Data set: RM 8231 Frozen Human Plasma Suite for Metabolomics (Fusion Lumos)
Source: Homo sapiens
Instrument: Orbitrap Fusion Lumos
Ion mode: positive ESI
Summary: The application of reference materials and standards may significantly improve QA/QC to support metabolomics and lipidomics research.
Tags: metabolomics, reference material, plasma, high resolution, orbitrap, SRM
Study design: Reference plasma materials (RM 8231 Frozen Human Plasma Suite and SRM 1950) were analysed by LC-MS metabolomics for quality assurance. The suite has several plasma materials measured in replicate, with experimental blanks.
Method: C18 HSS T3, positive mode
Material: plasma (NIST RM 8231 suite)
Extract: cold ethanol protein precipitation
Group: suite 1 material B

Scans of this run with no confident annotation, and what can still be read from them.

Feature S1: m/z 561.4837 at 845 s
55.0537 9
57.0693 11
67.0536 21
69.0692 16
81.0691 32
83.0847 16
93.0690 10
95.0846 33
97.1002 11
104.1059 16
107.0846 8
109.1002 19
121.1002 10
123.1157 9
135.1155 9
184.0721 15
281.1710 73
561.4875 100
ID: Composition C36H65O4+; not identified further.
Structure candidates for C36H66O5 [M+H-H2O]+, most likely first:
  CCCCCCC(O)CC=CCCCCCCCC(=O)OC(=O)CCCCCCCC=CCC(O)CCCCCC, p=0.04
  CCCCCC=CCC(CCCCCCCCC(=O)O)OC(CC=CCCCCC)CCCCCCCCC(=O)O, p=0.04
  CCCCCCC(CC=CCCCCCCCC(=O)O)OC(CC=CCCCCCCCC(=O)O)CCCCCC, p=0.04
  CCCCCCC(O)CC=CCCCCCCCC(=O)OC(CC=CCCCCCCCC(=O)O)CCCCCC, p=0.03
  not listed, p=0.85
Peaks:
  55.0537: C4H7+
  57.0693: C4H9+
  67.0536: C5H7+
  69.0692: C5H9+
  81.0691: C6H9+
  83.0847: C6H11+
  93.0690: C7H9+
  95.0846: C7H11+
  97.1002: C7H13+
  107.0846: C8H11+
  109.1002: C8H13+
  121.1002: C9H13+
  123.1157: C9H15+
  135.1155: C10H15+
  184.0721: C9H12O4+•
  561.4875: C36H65O4+ (precursor)

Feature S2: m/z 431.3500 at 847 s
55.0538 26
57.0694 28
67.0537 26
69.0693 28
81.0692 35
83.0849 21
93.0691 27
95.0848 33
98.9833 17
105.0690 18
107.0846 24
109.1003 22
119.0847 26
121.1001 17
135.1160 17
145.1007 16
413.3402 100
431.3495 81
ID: Composition C28H47O3+; not identified further.
Peaks:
  55.0538: C4H7+
  57.0694: C4H9+
  67.0537: C5H7+
  69.0693: C5H9+
  81.0692: C6H9+
  83.0849: C6H11+
  93.0691: C7H9+
  95.0848: C7H11+
  105.0690: C8H9+
  107.0846: C8H11+
  109.1003: C8H13+
  119.0847: C9H11+
  121.1001: C9H13+
  135.1160: C10H15+
  145.1007: C11H13+
  431.3495: C28H47O3+ (precursor)

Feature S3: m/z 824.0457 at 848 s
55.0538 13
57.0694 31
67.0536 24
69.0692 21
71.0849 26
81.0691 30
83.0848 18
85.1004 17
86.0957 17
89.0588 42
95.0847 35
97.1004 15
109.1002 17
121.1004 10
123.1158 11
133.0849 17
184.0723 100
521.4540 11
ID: Small ions: 133.0849 C6H13O3+, 123.1158 C9H15+, 121.1004 C9H13+, 109.1002 C8H13+, 97.1004 C7H13+, 95.0847 C7H11+, 89.0588 C4H9O2+, 86.0957 C5H12N+, 85.1004 C6H13+, 83.0848 C6H11+, 81.0691 C6H9+, 71.0849 C5H11+, 69.0692 C5H9+, 67.0536 C5H7+, 57.0694 C4H9+, 55.0538 C4H7+.

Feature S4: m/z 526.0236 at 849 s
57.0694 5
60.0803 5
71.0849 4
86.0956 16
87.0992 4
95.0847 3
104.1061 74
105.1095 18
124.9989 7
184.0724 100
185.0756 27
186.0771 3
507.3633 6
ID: Small ions: 104.1061 C5H14NO+, 86.0956 C5H12N+, 57.0694 C4H9+.

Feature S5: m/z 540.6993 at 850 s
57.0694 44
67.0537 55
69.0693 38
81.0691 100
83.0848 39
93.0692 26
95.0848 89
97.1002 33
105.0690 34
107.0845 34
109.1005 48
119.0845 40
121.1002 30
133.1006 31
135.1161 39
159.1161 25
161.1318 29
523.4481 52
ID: Small ions: 161.1318 C12H17+, 159.1161 C12H15+, 135.1161 C10H15+, 133.1006 C10H13+, 121.1002 C9H13+, 119.0845 C9H11+, 109.1005 C8H13+, 107.0845 C8H11+, 105.0690 C8H9+, 97.1002 C7H13+, 95.0848 C7H11+, 93.0692 C7H9+, 83.0848 C6H11+, 81.0691 C6H9+, 69.0693 C5H9+, 67.0537 C5H7+, 57.0694 C4H9+.

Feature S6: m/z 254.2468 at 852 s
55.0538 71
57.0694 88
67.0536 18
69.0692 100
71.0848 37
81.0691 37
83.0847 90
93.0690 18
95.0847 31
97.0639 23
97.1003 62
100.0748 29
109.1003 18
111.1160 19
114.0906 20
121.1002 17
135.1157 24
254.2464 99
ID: Tentatively the lipid FA 16:1 amide (C16H31NO, [M+H]+).
Peaks:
  55.0538: C4H7+
  57.0694: C4H9+
  67.0536: C5H7+
  69.0692: C5H9+
  71.0848: C5H11+
  81.0691: C6H9+
  83.0847: C6H11+
  93.0690: C7H9+
  95.0847: C7H11+
  97.0639: C6H9O+
  97.1003: C7H13+
  100.0748: C5H10NO+
  109.1003: C8H13+
  111.1160: C8H15+
  114.0906: C6H12NO+
  121.1002: C9H13+
  135.1157: C10H15+
  254.2464: C16H32NO+ (precursor)

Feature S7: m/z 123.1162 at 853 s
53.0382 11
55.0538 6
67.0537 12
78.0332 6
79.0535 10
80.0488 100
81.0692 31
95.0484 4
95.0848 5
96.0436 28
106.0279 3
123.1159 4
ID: Composition C9H15+; not identified further. A better scan would help confirm this.

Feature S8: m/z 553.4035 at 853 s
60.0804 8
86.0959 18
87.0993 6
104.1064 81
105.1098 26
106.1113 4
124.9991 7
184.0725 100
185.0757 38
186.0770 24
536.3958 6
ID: Likely the lipid PC O-20:0 (C28H58NO7P, [M+H]+). What was isolated is the M+1 isotope of that ion.

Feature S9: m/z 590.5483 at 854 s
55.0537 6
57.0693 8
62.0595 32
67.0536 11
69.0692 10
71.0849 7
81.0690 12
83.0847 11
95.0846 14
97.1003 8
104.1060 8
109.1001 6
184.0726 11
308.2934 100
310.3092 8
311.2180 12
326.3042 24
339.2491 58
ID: C38H72NO3+; most likely C38H71NO3 as [M+H]+. No structure assigned.
Structure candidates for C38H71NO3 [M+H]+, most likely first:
  2-[(9Z)-octadecenoylamino]ethyl (9Z)-octadecenoate, CCCCCCCCC=CCCCCCCCC(=O)NCCOC(=O)CCCCCCCC=CCCCCCCCC, p=0.30
  N-(2-hydroxyethyl)-N-[(Z)-octadec-9-enoyl]octadec-9-enamide, CCCCCCCCC=CCCCCCCCC(=O)N(CCO)C(=O)CCCCCCCC=CCCCCCCCC, p=0.17
  not listed, p=0.53
Peaks:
  55.0537: C4H7+
  57.0693: C4H9+
  62.0595: C2H8NO+
  67.0536: C5H7+
  69.0692: C5H9+
  71.0849: C5H11+
  81.0690: C6H9+
  83.0847: C6H11+
  95.0846: C7H11+
  97.1003: C7H13+
  104.1060: C5H14NO+
  109.1001: C8H13+
  308.2934: C20H38NO+

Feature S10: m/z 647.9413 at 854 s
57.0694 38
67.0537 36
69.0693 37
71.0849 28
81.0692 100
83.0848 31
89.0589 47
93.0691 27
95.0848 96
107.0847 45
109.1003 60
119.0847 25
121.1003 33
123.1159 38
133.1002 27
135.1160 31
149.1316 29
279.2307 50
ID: Small ions: 149.1316 C11H17+, 135.1160 C10H15+, 133.1002 C10H13+, 123.1159 C9H15+, 121.1003 C9H13+, 119.0847 C9H11+, 109.1003 C8H13+, 107.0847 C8H11+, 95.0848 C7H11+, 93.0691 C7H9+, 89.0589 C4H9O2+, 83.0848 C6H11+, 81.0692 C6H9+, 71.0849 C5H11+, 69.0693 C5H9+, 67.0537 C5H7+, 57.0694 C4H9+.

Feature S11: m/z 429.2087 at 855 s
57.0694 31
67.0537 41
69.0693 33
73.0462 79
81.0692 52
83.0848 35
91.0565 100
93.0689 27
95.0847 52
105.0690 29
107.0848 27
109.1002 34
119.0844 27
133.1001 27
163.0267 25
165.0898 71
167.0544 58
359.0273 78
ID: C20H38NaO4S2+; most likely C20H38O4S2 as [M+Na]+. No structure assigned. A better scan would help confirm this.
Structure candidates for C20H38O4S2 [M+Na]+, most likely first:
  CCCCC(CC)COC(=O)CSSCC(=O)OCC(CC)CCCC, p=0.09
  CC(C)CCCCCOC(=O)CSSCC(=O)OCCCCCC(C)C, p=0.05
  dioctyl 2,3-bis(sulfanyl)butanedioate, CCCCCCCCOC(=O)C(S)C(S)C(=O)OCCCCCCCC, p=0.04
  CC(C)CC(C)CCOC(=O)CSSCC(=O)OCCC(C)CC(C)C, p=0.03
  not listed, p=0.79
Peaks:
  57.0694: C4H9+
  67.0537: C5H7+
  69.0693: C5H9+
  81.0692: C6H9+
  83.0848: C6H11+
  91.0565: C4H11S+
  93.0689: C7H9+
  95.0847: C7H11+
  105.0690: C8H9+
  107.0848: C8H11+
  109.1002: C8H13+
  119.0844: C9H11+
  133.1001: C10H13+
  165.0898: C10H13O2+
  167.0544: C6H15OS2+

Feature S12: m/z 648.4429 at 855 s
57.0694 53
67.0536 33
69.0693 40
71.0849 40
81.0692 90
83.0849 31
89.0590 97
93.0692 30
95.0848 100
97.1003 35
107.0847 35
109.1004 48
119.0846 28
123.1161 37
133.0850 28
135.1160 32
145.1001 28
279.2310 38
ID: Ranked ion formulas (unconfirmed): C37H62NO8+ (95% of fragment height). Small ions: 145.1001 C11H13+, 135.1160 C10H15+, 133.0850 C6H13O3+, 123.1161 C9H15+, 119.0846 C9H11+, 109.1004 C8H13+, 107.0847 C8H11+, 97.1003 C7H13+, 95.0848 C7H11+, 93.0692 C7H9+, 89.0590 C4H9O2+, 83.0849 C6H11+, 81.0692 C6H9+, 71.0849 C5H11+, 69.0693 C5H9+, 67.0536 C5H7+, 57.0694 C4H9+.

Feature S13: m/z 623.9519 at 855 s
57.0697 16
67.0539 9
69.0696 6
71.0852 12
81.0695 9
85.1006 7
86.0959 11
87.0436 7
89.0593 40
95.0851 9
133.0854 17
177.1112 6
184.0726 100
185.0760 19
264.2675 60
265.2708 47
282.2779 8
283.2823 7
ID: Small ions: 133.0854 C6H13O3+, 95.0851 C7H11+, 89.0593 C4H9O2+, 87.0436 C4H7O2+, 86.0959 C5H12N+, 85.1006 C6H13+, 81.0695 C6H9+, 71.0852 C5H11+, 69.0696 C5H9+, 67.0539 C5H7+, 57.0697 C4H9+.

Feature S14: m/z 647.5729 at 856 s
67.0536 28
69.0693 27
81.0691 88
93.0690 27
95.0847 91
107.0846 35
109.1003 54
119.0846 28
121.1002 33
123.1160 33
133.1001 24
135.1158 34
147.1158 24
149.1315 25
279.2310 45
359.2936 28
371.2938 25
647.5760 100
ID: Ranked ion formulas (unconfirmed): C45H75O2+ (85% of fragment height). Assuming C45H75O2+: assigned ions: 149.1315 C11H17+, 147.1158 C11H15+, 135.1158 C10H15+, 133.1001 C10H13+, 123.1160 C9H15+, 121.1002 C9H13+, 119.0846 C9H11+, 109.1003 C8H13+, 107.0846 C8H11+, 95.0847 C7H11+, 93.0690 C7H9+, 81.0691 C6H9+, 69.0693 C5H9+, 67.0536 C5H7+.

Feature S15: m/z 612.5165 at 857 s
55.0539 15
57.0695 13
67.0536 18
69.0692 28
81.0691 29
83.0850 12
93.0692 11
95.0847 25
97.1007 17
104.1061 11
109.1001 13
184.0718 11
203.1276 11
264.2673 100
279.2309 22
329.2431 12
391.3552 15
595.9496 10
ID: Small ions: 109.1001 C8H13+, 104.1061 C5H14NO+, 97.1007 C7H13+, 95.0847 C7H11+, 93.0692 C7H9+, 83.0850 C6H11+, 81.0691 C6H9+, 69.0692 C5H9+, 67.0536 C5H7+, 57.0695 C4H9+, 55.0539 C4H7+.

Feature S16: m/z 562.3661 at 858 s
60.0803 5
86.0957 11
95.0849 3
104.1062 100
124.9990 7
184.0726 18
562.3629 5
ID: Small ions: 104.1062 C5H14NO+, 86.0957 C5H12N+.

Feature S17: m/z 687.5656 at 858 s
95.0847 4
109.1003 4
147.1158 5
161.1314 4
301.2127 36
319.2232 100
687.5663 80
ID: C45H76NaO3+; most likely C45H76O3 as [M+Na]+. No structure assigned.
Peaks:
  95.0847: C7H11+
  147.1158: C11H15+
  161.1314: C12H17+
  319.2232: C20H31O3+
  687.5663: C45H76NaO3+ (precursor)

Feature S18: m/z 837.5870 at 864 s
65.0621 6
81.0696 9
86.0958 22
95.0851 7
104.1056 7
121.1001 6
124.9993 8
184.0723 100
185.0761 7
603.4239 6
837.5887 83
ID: Small ions: 121.1001 C9H13+, 104.1056 C5H14NO+, 95.0851 C7H11+, 86.0958 C5H12N+, 81.0696 C6H9+.

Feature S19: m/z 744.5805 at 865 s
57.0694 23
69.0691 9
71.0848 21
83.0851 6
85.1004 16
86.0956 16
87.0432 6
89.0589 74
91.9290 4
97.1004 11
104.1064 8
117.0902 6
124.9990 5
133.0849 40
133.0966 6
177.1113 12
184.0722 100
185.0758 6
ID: Small ions: 133.0966 C5H13N2O2+, 133.0849 C6H13O3+, 117.0902 C6H13O2+, 104.1064 C5H14NO+, 97.1004 C7H13+, 89.0589 C4H9O2+, 87.0432 C4H7O2+, 86.0956 C5H12N+, 85.1004 C6H13+, 83.0851 C6H11+, 71.0848 C5H11+, 69.0691 C5H9+, 57.0694 C4H9+.

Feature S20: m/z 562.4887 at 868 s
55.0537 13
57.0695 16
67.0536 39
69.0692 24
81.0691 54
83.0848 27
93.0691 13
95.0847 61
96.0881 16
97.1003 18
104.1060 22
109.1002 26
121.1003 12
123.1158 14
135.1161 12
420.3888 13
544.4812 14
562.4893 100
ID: Best ion formula, uncertain: C36H65O4+. What was isolated is the M+1 isotope of that ion.

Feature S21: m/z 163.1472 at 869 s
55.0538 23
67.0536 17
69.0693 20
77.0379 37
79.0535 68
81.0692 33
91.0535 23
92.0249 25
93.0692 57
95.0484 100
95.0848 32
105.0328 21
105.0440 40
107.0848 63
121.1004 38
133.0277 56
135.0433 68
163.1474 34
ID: Best ion formula, uncertain: C12H19+.
Peaks:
  55.0538: C4H7+
  67.0536: C5H7+ loss of C7H12
  69.0693: C5H9+ loss of C7H10
  77.0379: C6H5+ loss of C6H14
  79.0535: C6H7+ loss of C6H12
  81.0692: C6H9+ loss of C6H10
  91.0535: C7H7+ loss of C5H12
  93.0692: C7H9+ loss of C5H10
  95.0848: C7H11+ loss of C5H8
  107.0848: C8H11+ loss of C4H8
  121.1004: C9H13+ loss of C3H6
  163.1474: C12H19+ (precursor)

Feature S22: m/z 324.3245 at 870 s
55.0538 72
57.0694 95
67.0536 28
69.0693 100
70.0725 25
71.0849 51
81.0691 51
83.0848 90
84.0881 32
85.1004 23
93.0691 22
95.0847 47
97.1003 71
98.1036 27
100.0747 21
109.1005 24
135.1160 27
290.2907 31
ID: Tentatively the lipid FA 21:1 amide (C21H41NO, [M+H]+).
Peaks:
  55.0538: C4H7+
  57.0694: C4H9+
  67.0536: C5H7+
  69.0693: C5H9+
  71.0849: C5H11+
  81.0691: C6H9+
  83.0848: C6H11+
  85.1004: C6H13+
  93.0691: C7H9+
  95.0847: C7H11+
  97.1003: C7H13+
  100.0747: C5H10NO+
  109.1005: C8H13+
  135.1160: C10H15+

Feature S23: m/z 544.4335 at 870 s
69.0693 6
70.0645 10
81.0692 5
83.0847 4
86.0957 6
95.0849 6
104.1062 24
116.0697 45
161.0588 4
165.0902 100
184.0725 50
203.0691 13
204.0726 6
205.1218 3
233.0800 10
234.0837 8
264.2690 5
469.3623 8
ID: Small ions: 165.0902 C10H13O2+, 116.0697 C5H10NO2+, 104.1062 C5H14NO+, 95.0849 C7H11+, 86.0957 C5H12N+, 81.0692 C6H9+, 70.0645 C4H8N+, 69.0693 C5H9+.

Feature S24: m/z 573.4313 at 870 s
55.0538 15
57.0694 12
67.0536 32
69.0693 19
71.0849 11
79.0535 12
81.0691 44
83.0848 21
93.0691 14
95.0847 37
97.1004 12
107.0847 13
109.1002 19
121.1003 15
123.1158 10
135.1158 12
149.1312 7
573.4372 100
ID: Ranked ion formulas (unconfirmed): C36H61O3S+ (100% of fragment height). Small ions: 149.1312 C11H17+, 135.1158 C10H15+, 123.1158 C9H15+, 121.1003 C9H13+, 109.1002 C8H13+, 107.0847 C8H11+, 97.1004 C7H13+, 95.0847 C7H11+, 93.0691 C7H9+, 83.0848 C6H11+, 81.0691 C6H9+, 79.0535 C6H7+, 71.0849 C5H11+, 69.0693 C5H9+, 67.0536 C5H7+, 57.0694 C4H9+, 55.0538 C4H7+.

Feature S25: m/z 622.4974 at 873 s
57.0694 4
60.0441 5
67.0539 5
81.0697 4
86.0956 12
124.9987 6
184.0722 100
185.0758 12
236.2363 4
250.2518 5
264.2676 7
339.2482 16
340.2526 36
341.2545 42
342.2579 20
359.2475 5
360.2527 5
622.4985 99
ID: Small ions: 86.0956 C5H12N+, 67.0539 C5H7+, 60.0441 C2H6NO+.
